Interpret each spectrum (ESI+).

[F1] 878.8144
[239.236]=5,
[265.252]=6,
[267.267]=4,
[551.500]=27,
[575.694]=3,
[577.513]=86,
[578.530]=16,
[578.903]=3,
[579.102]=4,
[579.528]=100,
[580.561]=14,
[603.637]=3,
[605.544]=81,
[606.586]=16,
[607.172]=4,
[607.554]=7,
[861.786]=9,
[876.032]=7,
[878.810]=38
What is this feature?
Composition C55H108NO6+; not identified further. A better scan would help confirm this. Retention 10.7 min.

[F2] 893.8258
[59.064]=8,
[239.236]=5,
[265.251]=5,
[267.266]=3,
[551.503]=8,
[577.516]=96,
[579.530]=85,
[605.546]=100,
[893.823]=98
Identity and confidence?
Ion formula probably C55H109N2O6+. This ion alone may not settle the call. Retention 10.7 min.
Fragment ions: 893.823 precursor; 551.503 C35H67O4+; 239.236 C16H31O+

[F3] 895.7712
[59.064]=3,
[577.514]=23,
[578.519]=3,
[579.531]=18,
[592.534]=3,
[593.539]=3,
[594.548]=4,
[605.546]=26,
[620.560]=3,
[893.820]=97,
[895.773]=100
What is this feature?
Composition C56H104NaO6+; not identified further. A better scan would help confirm this. Retention 10.7 min.

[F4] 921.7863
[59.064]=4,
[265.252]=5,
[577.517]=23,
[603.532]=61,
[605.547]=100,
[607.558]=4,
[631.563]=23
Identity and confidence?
Ion formula probably C58H106NaO6+. Retention 10.7 min.
Fragment ions: 265.252 C18H33O+

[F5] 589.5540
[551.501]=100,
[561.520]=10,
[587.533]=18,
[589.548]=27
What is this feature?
Ion formula probably C39H73O3+. Some main peaks are unassigned, so the spectrum may be mixed. Retention 10.8 min.

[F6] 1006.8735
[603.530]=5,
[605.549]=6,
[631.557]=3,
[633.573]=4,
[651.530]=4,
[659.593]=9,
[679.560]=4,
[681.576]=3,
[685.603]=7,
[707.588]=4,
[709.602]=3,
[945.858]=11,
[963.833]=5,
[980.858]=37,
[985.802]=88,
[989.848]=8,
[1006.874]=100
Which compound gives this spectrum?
Ion formula probably C65H116NO6+. A better scan would help confirm this. Retention 10.8 min.

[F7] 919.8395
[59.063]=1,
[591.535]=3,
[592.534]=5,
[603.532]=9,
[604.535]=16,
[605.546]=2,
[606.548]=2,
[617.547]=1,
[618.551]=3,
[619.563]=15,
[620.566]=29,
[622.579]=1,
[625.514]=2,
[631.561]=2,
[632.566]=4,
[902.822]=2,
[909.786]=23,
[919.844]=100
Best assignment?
Ion formula probably C57H111N2O6+. This ion alone may not settle the call. Retention 10.8 min.

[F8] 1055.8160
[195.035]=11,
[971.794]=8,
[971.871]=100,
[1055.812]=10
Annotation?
Ion formula probably C66H112NaO8+. This ion alone may not settle the call. Some main peaks are unassigned, so the spectrum may be mixed. Retention 10.8 min.

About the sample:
Source: Rattus norvegicus
Preparation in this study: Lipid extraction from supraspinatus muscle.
This injection: setting: left shoulder; time: 60 days after surgery; health: rotator cuff tear; material: supraspinatus muscle
Study: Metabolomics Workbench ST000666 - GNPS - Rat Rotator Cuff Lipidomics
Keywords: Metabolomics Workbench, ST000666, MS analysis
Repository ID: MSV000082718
